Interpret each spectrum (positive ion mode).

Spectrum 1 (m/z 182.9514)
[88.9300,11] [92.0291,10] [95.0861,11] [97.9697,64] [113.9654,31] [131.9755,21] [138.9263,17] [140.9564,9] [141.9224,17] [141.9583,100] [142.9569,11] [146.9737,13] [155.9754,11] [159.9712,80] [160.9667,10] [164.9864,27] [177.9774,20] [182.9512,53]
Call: Likely inorganic or metal-containing ion. It comes off at 8.0 min.

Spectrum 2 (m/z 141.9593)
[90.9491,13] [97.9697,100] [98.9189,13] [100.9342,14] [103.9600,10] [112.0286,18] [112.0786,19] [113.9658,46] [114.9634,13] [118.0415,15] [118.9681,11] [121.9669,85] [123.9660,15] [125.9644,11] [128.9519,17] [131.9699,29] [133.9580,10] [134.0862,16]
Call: Losses from the precursor: CO to 113.9658, CO2 to 97.9697. It comes off at 8.4 min.

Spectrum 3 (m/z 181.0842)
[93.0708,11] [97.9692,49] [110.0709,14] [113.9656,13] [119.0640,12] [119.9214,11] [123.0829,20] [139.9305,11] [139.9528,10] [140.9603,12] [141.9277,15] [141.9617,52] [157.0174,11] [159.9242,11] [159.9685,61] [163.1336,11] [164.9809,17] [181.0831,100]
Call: Unknown. It comes off at 8.5 min.

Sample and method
Species: Mus musculus
Mass spectrometer: maXis 4G
Preparation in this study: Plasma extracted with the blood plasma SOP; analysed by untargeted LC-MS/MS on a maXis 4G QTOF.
Group: germ-free mouse
Study: Nobel twin study blood plasma
MassIVE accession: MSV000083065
